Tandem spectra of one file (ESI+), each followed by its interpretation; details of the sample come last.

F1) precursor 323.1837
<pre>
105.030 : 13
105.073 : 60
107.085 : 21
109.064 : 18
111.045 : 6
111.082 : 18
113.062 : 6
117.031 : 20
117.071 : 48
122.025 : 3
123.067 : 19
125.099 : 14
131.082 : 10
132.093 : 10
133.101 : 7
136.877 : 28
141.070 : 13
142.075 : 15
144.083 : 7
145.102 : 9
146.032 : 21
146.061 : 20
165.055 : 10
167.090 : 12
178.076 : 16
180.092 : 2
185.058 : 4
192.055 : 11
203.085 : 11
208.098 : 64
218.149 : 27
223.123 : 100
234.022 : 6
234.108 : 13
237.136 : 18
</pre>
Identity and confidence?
Best ion formula, uncertain: C18H27O5+. This spectrum alone may not be enough to confirm it. Much of the strong signal is not assigned to this ion. RT = 5.6 min

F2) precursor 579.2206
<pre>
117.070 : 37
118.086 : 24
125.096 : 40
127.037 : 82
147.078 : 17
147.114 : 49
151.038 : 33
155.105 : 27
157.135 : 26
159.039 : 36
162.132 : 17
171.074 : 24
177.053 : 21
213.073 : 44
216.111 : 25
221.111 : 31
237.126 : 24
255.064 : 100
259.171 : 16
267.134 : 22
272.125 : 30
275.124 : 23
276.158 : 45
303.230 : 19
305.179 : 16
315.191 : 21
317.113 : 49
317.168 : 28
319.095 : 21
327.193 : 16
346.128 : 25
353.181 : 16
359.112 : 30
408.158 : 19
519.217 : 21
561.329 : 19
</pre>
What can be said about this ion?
Low-mass fragments fit 118.086 C5H12NO2+, 117.070 C9H9+. RT = 5.4 min

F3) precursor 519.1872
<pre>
105.032 : 19 = C7H5O+
107.085 : 52 = C8H11+
123.078 : 24
125.059 : 68 = C7H9O2+
137.060 : 100 = C8H9O2+
161.059 : 32 = C10H9O2+
163.074 : 19 = C10H11O2+
165.055 : 60 = C9H9O3+
173.095 : 18 = C12H13O+
175.149 : 18 = C13H19+
183.045 : 26 = C12H7O2+
189.052 : 17
217.083 : 16 = C13H13O3+
219.076 : 23
220.089 : 20
236.083 : 25
247.077 : 22
249.091 : 34 = C17H13O2+
259.077 : 16 = C18H11O2+
261.090 : 69 = C18H13O2+
271.058 : 23 = C15H11O5+
275.069 : 60 = C18H11O3+
277.085 : 21 = C18H13O3+
279.097 : 28
289.088 : 45
292.068 : 20
294.085 : 19
295.093 : 17 = C18H15O4+
295.183 : 19
306.086 : 16
307.095 : 42 = C19H15O4+
309.105 : 18
311.120 : 28
321.109 : 20 = C20H17O4+
401.231 : 18
461.249 : 31
</pre>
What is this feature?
Best ion formula, uncertain: C26H31O11+. RT = 5.3 min

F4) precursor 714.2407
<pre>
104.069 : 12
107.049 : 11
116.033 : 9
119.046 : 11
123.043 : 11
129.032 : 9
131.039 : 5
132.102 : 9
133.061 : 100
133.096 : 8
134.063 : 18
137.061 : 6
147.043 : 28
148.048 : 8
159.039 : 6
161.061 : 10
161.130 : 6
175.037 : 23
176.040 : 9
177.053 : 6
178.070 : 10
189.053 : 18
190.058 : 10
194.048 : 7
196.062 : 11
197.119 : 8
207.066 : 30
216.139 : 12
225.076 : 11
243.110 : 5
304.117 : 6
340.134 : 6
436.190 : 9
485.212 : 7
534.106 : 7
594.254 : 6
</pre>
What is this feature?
Low-mass fragments fit 132.102 C6H14NO2+, 116.033 C4H6NO3+, 104.069 C4H10NO2+. RT = 5.4 min

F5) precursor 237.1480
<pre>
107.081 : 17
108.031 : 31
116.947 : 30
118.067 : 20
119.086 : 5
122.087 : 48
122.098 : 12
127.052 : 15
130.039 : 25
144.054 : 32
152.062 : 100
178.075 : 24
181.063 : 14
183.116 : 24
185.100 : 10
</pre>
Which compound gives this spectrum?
Mass differences fit 3 H2O to 183.116, C3H9N to 178.075. RT = 5.6 min

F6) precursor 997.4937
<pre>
119.049 : 16 = C8H7O+
120.048 : 11
226.118 : 16
303.051 : 33 = C15H11O7+
321.108 : 12
361.165 : 4 = C20H25O6+
509.147 : 20
529.108 : 8
546.558 : 7
567.119 : 12
585.273 : 8
592.213 : 6
997.491 : 100 = C48H78NaO20+ (precursor)
</pre>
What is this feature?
Best ion formula, uncertain: C48H78NaO20+. This ion alone may not settle the call. RT = 5.5 min

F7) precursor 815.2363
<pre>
121.065 : 6 = C8H9O+
135.042 : 4 = C6H8NaO2+
136.076 : 4
145.026 : 3
171.114 : 4
177.055 : 17 = C10H9O3+
188.068 : 16
188.128 : 5
189.057 : 4
230.177 : 5
235.107 : 4
246.149 : 2
247.115 : 3
293.118 : 4
315.047 : 3
317.078 : 4
323.150 : 3
329.087 : 7 = C14H17O9+
368.116 : 5
369.145 : 2
372.020 : 5
379.090 : 5 = C23H16NaO4+
381.225 : 3
383.097 : 7 = C17H19O10+
405.159 : 2
483.185 : 5
501.092 : 2
513.135 : 3
513.193 : 100
653.178 : 2
680.765 : 4
815.232 : 53 = C37H44NaO19+ (precursor)
</pre>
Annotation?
Likely formula C37H44O19 ([M+Na]+, ion C37H44NaO19+). This ion alone may not settle the call. RT = 5.3 min

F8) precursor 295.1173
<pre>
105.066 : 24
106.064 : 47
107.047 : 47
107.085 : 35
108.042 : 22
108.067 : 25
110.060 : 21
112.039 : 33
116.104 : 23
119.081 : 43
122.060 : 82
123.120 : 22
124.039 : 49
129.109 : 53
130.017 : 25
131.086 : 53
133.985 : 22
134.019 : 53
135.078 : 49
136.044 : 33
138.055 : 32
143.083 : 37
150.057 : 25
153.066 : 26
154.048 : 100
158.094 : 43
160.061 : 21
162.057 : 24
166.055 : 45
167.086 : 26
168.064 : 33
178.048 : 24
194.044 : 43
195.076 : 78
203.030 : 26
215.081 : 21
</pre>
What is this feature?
Low-mass fragments fit 131.086 C10H11+, 112.039 C5H6NO2+. RT = 5.5 min

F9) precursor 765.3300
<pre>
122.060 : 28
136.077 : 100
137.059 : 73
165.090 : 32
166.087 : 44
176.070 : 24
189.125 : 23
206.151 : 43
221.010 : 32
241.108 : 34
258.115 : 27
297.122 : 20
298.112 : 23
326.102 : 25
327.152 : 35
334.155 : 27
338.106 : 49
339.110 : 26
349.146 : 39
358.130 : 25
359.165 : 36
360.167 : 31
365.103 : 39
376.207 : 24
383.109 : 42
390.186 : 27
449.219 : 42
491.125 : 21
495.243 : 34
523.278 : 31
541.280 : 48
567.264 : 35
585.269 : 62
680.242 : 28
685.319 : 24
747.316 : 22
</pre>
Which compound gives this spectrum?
Mass differences fit H2O to 747.316, C6H12O6 to 585.269. RT = 5.3 min

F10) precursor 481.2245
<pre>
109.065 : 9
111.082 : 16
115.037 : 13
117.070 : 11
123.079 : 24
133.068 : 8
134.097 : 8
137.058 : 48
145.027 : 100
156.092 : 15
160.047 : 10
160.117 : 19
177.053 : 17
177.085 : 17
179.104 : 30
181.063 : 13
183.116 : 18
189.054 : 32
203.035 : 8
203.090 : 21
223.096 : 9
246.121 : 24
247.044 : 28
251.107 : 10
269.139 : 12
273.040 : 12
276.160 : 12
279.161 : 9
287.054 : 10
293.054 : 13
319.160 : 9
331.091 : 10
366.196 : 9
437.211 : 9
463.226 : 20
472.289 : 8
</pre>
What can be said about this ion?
Low-mass fragments fit 134.097 C9H12N+, 117.070 C9H9+. RT = 5.5 min

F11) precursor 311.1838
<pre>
103.052 : 6
105.070 : 100 = C8H9+
107.049 : 17 = C7H7O+
107.085 : 20 = C8H11+
109.064 : 68 = C7H9O+
111.082 : 16
117.067 : 14
119.080 : 18
121.027 : 21 = C7H5O2+
121.065 : 14 = C8H9O+
123.044 : 19 = C7H7O2+
123.081 : 23 = C8H11O+
130.076 : 31
131.086 : 36 = C10H11+
133.065 : 6 = C9H9O+
134.100 : 7
135.079 : 26 = C9H11O+
146.061 : 21
161.081 : 10 = C7H13O4+
163.079 : 15
167.073 : 18
168.084 : 34
173.094 : 36
178.075 : 19
181.077 : 20
187.095 : 18 = C9H15O4+
190.080 : 16
195.084 : 4
196.098 : 13
199.075 : 9
205.096 : 19
220.745 : 4
230.077 : 19
233.013 : 19
247.077 : 23
</pre>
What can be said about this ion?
Best ion formula, uncertain: C17H27O5+. This spectrum alone may not be enough to confirm it. RT = 5.3 min

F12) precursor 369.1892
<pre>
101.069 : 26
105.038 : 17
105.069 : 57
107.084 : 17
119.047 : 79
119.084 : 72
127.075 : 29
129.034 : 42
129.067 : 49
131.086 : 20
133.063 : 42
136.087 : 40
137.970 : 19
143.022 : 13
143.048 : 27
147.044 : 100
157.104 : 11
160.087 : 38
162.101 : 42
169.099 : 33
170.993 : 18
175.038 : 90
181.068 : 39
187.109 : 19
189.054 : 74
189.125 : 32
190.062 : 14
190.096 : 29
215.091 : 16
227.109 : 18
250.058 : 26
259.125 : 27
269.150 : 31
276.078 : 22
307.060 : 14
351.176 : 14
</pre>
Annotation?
Formula candidates: C17H30NaO7+, score 0.18. Mass differences fit H2O to 351.176, C6H12O6 to 189.125. RT = 5.5 min

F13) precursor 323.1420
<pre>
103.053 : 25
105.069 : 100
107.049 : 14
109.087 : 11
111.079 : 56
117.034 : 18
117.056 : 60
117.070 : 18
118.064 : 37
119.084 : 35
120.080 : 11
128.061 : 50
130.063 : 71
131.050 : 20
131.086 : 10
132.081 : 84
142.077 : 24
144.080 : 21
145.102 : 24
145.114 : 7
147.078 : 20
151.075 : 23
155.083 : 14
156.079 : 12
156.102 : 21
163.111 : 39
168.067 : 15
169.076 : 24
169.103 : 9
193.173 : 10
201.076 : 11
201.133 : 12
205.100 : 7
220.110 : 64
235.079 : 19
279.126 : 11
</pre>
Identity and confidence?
Formula candidates: C16H23N2O3S+, score 0.32. Low-mass fragments fit 145.102 C11H13+, 132.081 C9H10N+, 131.086 C10H11+, 117.070 C9H9+, 105.069 C8H9+. RT = 5.3 min

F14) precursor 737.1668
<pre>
105.069 : 17 = C8H9+
111.080 : 11 = C7H11O+
115.040 : 27 = C5H7O3+
123.113 : 28
139.112 : 21 = C9H15O+
147.041 : 42 = C7H8NaO2+
157.087 : 13
166.100 : 27
167.104 : 12
181.049 : 39 = C9H9O4+
191.141 : 16
195.062 : 16 = C8H12NaO4+
207.068 : 9
227.108 : 15
231.133 : 10 = C13H20NaO2+
233.152 : 17
271.098 : 11
294.000 : 17
305.157 : 28
325.129 : 10 = C16H21O7+
378.112 : 8
389.233 : 31
393.212 : 27
421.111 : 45
451.119 : 100
550.631 : 8
631.340 : 28
719.316 : 8
</pre>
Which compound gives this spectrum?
Likely formula C34H34O17 ([M+Na]+, ion C34H34NaO17+). This ion alone may not settle the call. RT = 5.6 min

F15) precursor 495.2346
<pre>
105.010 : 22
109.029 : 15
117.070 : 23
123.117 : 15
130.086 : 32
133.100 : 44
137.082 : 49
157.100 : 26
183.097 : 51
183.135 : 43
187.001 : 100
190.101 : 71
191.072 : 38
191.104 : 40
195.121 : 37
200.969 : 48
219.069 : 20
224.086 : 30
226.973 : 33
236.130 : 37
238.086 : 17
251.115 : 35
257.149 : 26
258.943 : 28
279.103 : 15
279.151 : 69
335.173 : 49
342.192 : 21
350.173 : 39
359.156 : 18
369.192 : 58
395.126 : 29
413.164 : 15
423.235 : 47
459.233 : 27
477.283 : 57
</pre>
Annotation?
Low-mass fragments fit 123.117 C9H15+, 117.070 C9H9+, 109.029 C6H5O2+. RT = 5.5 min

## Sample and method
Organism: Oldenlandia diffusa
Mass spectrometer: 6545 Q-TOF LC/MS
Preparation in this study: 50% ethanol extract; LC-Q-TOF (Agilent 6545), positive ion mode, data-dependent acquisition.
This injection: material: herbal medicine (traditional Chinese medicine) extract; extract: 50% ethanol
Project: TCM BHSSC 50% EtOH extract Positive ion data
Tags: TCM, 50% EtOH extract
